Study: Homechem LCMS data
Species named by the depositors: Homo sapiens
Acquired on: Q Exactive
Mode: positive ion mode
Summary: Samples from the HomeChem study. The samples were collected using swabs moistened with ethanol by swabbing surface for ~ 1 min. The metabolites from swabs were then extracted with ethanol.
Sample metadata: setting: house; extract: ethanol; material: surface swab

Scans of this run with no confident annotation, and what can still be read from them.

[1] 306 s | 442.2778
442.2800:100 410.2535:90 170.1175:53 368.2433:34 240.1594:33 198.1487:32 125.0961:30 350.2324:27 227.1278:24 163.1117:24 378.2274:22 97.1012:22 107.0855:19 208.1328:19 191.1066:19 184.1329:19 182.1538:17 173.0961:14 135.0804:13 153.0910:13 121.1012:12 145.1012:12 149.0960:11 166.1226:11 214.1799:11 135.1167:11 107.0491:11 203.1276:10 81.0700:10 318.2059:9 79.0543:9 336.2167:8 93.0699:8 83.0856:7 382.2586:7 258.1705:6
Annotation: Fragments with one fitting formula: 170.1175 C9H16NO2+, 166.1226 C10H16NO+, 163.1117 C11H15O+, 149.0960 C10H13O+, 145.1012 C11H13+, 135.1167 C10H15+, 135.0804 C9H11O+, 125.0961 C8H13O+, 121.1012 C9H13+, 107.0855 C8H11+, 107.0491 C7H7O+, 97.1012 C7H13+, 93.0699 C7H9+, 83.0856 C6H11+, 81.0700 C6H9+, 79.0543 C6H7+.

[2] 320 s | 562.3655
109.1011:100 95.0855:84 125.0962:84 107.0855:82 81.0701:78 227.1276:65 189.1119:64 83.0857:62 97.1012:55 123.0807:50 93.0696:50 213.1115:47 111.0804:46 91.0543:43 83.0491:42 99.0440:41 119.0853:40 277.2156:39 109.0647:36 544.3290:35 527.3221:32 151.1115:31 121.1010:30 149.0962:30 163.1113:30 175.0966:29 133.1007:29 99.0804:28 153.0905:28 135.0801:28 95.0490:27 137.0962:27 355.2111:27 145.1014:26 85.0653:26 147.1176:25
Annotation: Fragments with one fitting formula: 151.1115 C10H15O+, 149.0962 C10H13O+, 145.1014 C11H13+, 137.0962 C9H13O+, 135.0801 C9H11O+, 133.1007 C10H13+, 125.0962 C8H13O+, 123.0807 C8H11O+, 121.1010 C9H13+, 119.0853 C9H11+, 111.0804 C7H11O+, 109.1011 C8H13+, 109.0647 C7H9O+, 107.0855 C8H11+, 99.0804 C6H11O+, 99.0440 C5H7O2+, 97.1012 C7H13+, 95.0855 C7H11+, 95.0490 C6H7O+, 93.0696 C7H9+, 91.0543 C7H7+, 85.0653 C5H9O+, 83.0857 C6H11+, 83.0491 C5H7O+, 81.0701 C6H9+. Tentative formulas, best first: C32H53NO5P+ 0.29.

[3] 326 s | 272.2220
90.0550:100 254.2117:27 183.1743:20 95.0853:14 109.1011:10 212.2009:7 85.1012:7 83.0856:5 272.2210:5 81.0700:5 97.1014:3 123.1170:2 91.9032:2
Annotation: [M+H]+ of C15H29NO3; probably 2-(dodecanoylamino)propanoic acid, CCCCCCCCCCCC(=O)NC(C)C(=O)O or a near isomer. Class: Carboxylic acids and derivatives.
Annotated peaks: 81.0700 = C6H9+; 83.0856 = C6H11+; 85.1012 = C6H13+; 90.0550 = C3H8NO2+; 95.0853 = C7H11+; 109.1011 = C8H13+; 183.1743 = C12H23O+; 212.2009 = C13H26NO+; 254.2117 = C15H28NO2+; 272.2210 = precursor
Structure candidates for C15H29NO3 [M+H]+, most likely first: 2-(dodecanoylamino)propanoic acid, CCCCCCCCCCCC(=O)NC(C)C(=O)O (0.40); N-Dodecanoyl-N-methylglycine, CCCCCCCCCCCC(=O)N(C)CC(=O)O (0.17); something else (0.43)

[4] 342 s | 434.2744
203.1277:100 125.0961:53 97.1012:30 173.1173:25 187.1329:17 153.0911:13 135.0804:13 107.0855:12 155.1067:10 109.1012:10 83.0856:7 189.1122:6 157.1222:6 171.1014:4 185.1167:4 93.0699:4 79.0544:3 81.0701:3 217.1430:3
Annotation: Best ion formula, uncertain: C21H40NO8+.
Annotated peaks: 83.0856 = C6H11+; 97.1012 = C7H13+; 107.0855 = C8H11+; 109.1012 = C8H13+; 125.0961 = C8H13O+; 135.0804 = C9H11O+; 153.0911 = C9H13O2+; 155.1067 = C9H15O2+; 157.1222 = C9H17O2+; 173.1173 = C9H17O3+; 187.1329 = C10H19O3+; 189.1122 = C9H17O4+; 203.1277 = C10H19O4+

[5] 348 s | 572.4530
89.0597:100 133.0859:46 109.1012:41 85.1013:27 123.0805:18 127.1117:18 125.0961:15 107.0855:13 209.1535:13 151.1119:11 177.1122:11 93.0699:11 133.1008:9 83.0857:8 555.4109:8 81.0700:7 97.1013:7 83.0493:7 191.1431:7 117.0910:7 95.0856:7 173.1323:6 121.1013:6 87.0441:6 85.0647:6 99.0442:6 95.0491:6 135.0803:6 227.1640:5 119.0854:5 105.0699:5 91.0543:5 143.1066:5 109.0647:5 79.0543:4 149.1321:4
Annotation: Tentative formulas, best first: C32H62NO7+ 0.77. Under C32H62NO7+: peaks explained: 227.1640 C13H23O3+, 209.1535 C13H21O2+, 191.1431 C13H19O+, 173.1323 C13H17+, 151.1119 C10H15O+, 149.1321 C11H17+, 143.1066 C8H15O2+, 135.0803 C9H11O+, 133.1008 C10H13+, 127.1117 C8H15O+, 125.0961 C8H13O+, 123.0805 C8H11O+, 121.1013 C9H13+, 119.0854 C9H11+, 117.0910 C6H13O2+, 109.1012 C8H13+, 109.0647 C7H9O+, 107.0855 C8H11+, 105.0699 C8H9+, 99.0442 C5H7O2+, 97.1013 C7H13+, 95.0856 C7H11+, 95.0491 C6H7O+, 93.0699 C7H9+, 91.0543 C7H7+, 87.0441 C4H7O2+, 85.1013 C6H13+, 85.0647 C5H9O+, 83.0857 C6H11+, 83.0493 C5H7O+, 81.0700 C6H9+, 79.0543 C6H7+.

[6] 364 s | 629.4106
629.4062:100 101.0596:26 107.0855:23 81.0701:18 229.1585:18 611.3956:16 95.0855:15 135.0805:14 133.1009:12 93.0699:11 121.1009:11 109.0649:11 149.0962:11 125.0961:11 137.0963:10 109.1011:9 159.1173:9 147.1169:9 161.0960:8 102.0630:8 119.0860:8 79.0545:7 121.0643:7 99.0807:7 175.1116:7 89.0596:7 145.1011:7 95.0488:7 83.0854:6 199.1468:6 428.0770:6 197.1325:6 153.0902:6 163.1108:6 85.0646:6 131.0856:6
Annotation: Tentative formulas, best first: C30H61O13+ 0.61. The first would be C30H60O13 as [M+H]+. Under C30H61O13+: fragments: 229.1585 C16H21O+, 197.1325 C15H17+, 175.1116 C12H15O+, 163.1108 C11H15O+, 161.0960 C11H13O+, 159.1173 C12H15+, 153.0902 C9H13O2+, 149.0962 C10H13O+, 147.1169 C11H15+, 145.1011 C11H13+, 137.0963 C9H13O+, 135.0805 C9H11O+, 133.1009 C10H13+, 131.0856 C10H11+, 125.0961 C8H13O+, 121.1009 C9H13+, 121.0643 C8H9O+, 119.0860 C9H11+, 109.1011 C8H13+, 109.0649 C7H9O+, 107.0855 C8H11+, 101.0596 C5H9O2+, 99.0807 C6H11O+, 95.0855 C7H11+, 95.0488 C6H7O+, 93.0699 C7H9+, 89.0596 C4H9O2+, 85.0646 C5H9O+, 83.0854 C6H11+, 81.0701 C6H9+, 79.0545 C6H7+.

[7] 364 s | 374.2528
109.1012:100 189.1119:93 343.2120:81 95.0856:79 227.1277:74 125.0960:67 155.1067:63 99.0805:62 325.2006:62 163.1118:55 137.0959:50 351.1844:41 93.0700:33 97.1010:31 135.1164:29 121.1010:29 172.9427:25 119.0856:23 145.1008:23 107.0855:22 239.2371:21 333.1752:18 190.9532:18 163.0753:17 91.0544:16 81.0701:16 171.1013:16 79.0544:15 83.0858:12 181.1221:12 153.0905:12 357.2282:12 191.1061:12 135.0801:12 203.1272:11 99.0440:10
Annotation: Ion C19H36NO6+, likely [M+NH4]+ of C19H32O6; structure open.
Annotated peaks: 79.0544 = C6H7+; 81.0701 = C6H9+; 83.0858 = C6H11+; 91.0544 = C7H7+; 93.0700 = C7H9+; 95.0856 = C7H11+; 97.1010 = C7H13+; 99.0440 = C5H7O2+; 99.0805 = C6H11O+; 107.0855 = C8H11+; 109.1012 = C8H13+; 119.0856 = C9H11+; 121.1010 = C9H13+; 125.0960 = C8H13O+; 135.0801 = C9H11O+; 135.1164 = C10H15+; 137.0959 = C9H13O+; 145.1008 = C11H13+; 153.0905 = C9H13O2+; 155.1067 = C9H15O2+; 163.0753 = C10H11O2+; 163.1118 = C11H15O+; 171.1013 = C9H15O3+; 181.1221 = C11H17O2+; 189.1119 = C9H17O4+; 191.1061 = C12H15O2+; 203.1272 = C10H19O4+; 227.1277 = C12H19O4+; 239.2371 = C16H31O+; 325.2006 = C18H29O5+; 343.2120 = C18H31O6+; 357.2282 = C19H33O6+

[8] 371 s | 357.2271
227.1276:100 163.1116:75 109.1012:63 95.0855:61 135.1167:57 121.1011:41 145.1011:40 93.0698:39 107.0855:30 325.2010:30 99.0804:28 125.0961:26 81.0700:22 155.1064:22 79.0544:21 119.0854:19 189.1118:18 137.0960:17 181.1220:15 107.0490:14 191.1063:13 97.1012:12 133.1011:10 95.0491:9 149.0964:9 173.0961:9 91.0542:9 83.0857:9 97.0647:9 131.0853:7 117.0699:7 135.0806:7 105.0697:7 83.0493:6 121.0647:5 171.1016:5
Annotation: Ion C19H33O6+, likely [M+H]+ of C19H32O6; structure open.
Annotated peaks: 79.0544 = C6H7+; 81.0700 = C6H9+; 83.0493 = C5H7O+; 83.0857 = C6H11+; 91.0542 = C7H7+; 93.0698 = C7H9+; 95.0491 = C6H7O+; 95.0855 = C7H11+; 97.0647 = C6H9O+; 97.1012 = C7H13+; 99.0804 = C6H11O+; 105.0697 = C8H9+; 107.0490 = C7H7O+; 107.0855 = C8H11+; 109.1012 = C8H13+; 117.0699 = C9H9+; 119.0854 = C9H11+; 121.0647 = C8H9O+; 121.1011 = C9H13+; 125.0961 = C8H13O+; 131.0853 = C10H11+; 133.1011 = C10H13+; 135.0806 = C9H11O+; 135.1167 = C10H15+; 137.0960 = C9H13O+; 145.1011 = C11H13+; 149.0964 = C10H13O+; 155.1064 = C9H15O2+; 163.1116 = C11H15O+; 171.1016 = C9H15O3+; 173.0961 = C12H13O+; 181.1220 = C11H17O2+; 189.1118 = C9H17O4+; 191.1063 = C12H15O2+; 227.1276 = C12H19O4+; 325.2010 = C18H29O5+

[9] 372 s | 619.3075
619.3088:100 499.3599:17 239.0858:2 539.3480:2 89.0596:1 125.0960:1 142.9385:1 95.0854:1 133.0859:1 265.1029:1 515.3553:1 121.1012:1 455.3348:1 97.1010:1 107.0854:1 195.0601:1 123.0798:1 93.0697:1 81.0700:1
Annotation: Fragments with one fitting formula: 125.0960 C8H13O+, 95.0854 C7H11+, 89.0596 C4H9O2+.

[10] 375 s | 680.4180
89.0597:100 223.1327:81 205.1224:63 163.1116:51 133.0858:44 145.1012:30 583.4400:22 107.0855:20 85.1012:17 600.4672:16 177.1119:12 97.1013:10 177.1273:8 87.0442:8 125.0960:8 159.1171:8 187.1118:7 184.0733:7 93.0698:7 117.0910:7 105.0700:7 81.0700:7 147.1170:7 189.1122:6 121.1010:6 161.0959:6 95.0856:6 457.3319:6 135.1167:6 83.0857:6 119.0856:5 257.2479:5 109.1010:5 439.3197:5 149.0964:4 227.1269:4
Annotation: Fragments with one fitting formula: 163.1116 C11H15O+, 159.1171 C12H15+, 147.1170 C11H15+, 145.1012 C11H13+, 135.1167 C10H15+, 133.0858 C6H13O3+, 125.0960 C8H13O+, 121.1010 C9H13+, 119.0856 C9H11+, 117.0910 C6H13O2+, 107.0855 C8H11+, 105.0700 C8H9+, 97.1013 C7H13+, 95.0856 C7H11+, 93.0698 C7H9+, 89.0597 C4H9O2+, 87.0442 C4H7O2+, 85.1012 C6H13+, 83.0857 C6H11+, 81.0700 C6H9+. Tentative formulas, best first: C37H62NO8S+ 0.22.

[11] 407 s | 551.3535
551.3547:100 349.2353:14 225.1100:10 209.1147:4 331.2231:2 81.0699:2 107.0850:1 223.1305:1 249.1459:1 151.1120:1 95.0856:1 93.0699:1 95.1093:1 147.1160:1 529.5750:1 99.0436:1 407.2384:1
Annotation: Fragments with one fitting formula: 151.1120 C10H15O+, 107.0850 C8H11+, 95.0856 C7H11+, 93.0699 C7H9+, 81.0699 C6H9+. Tentative formulas, best first: C29H52NaO8+ 0.09.

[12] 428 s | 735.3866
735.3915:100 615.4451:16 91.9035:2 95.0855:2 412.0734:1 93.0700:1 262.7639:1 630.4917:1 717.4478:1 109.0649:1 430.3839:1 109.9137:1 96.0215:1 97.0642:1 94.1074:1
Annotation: Fragments with one fitting formula: 109.0649 C7H9O+, 95.0855 C7H11+, 93.0700 C7H9+.

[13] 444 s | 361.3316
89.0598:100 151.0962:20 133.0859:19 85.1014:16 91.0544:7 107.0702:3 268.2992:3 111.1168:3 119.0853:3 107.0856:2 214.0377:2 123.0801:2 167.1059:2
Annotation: [M+H]+ of C21H44O4; probably 2-[2-(2-pentadecoxyethoxy)ethoxy]ethanol, CCCCCCCCCCCCCCCOCCOCCOCCO or a near isomer. Class: Organooxygen compounds.
Annotated peaks: 85.1014 = C6H13+; 91.0544 = C7H7+; 151.0962 = C6H15O4+
Structure candidates for C21H44O4 [M+H]+, most likely first: 2-[2-(2-pentadecoxyethoxy)ethoxy]ethanol, CCCCCCCCCCCCCCCOCCOCCOCCO (0.74); something else (0.26)

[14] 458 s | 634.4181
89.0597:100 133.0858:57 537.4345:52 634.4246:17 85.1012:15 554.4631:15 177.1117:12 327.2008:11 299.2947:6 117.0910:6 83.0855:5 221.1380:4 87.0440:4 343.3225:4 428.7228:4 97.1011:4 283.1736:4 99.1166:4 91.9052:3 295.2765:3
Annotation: Ion C29H64NO11S+, likely [M+NH4]+ of C29H60O11S; structure open.
Annotated peaks: 83.0855 = C6H11+; 85.1012 = C6H13+; 89.0597 = C4H9O2+; 117.0910 = C6H13O2+; 133.0858 = C6H13O3+; 177.1117 = C8H17O4+; 221.1380 = C10H21O5+; 299.2947 = C19H39O2+; 327.2008 = C14H31O8+; 537.4345 = C29H61O8+; 634.4246 = precursor
Structure candidates for C29H60O11S [M+NH4]+, most likely first: CCCCCCCCCCCCCCCOCCOCCOCCOCCOCCOCCOCCOS(=O)(=O)O (in silico) (0.15); something else (0.85)

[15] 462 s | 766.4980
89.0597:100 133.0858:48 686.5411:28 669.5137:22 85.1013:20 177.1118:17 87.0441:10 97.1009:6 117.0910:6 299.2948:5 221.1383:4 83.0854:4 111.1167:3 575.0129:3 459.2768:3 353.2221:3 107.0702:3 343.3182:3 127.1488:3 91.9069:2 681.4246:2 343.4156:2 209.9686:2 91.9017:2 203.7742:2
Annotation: Losses from the precursor: SO3 to 686.5411. Fragments with one fitting formula: 133.0858 C6H13O3+, 117.0910 C6H13O2+, 97.1009 C7H13+, 89.0597 C4H9O2+, 87.0441 C4H7O2+, 85.1013 C6H13+.

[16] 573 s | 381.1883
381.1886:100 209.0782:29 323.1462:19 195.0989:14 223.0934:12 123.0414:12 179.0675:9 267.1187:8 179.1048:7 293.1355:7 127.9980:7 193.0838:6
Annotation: Best ion formula, uncertain: C18H30NaO7+.
Annotated peaks: 123.0414 = C5H8NaO2+; 179.0675 = C8H12NaO3+; 179.1048 = C9H16NaO2+; 193.0838 = C9H14NaO3+; 195.0989 = C9H16NaO3+; 209.0782 = C9H14NaO4+; 223.0934 = C10H16NaO4+; 293.1355 = C14H22NaO5+; 323.1462 = C15H24NaO6+; 381.1886 = precursor
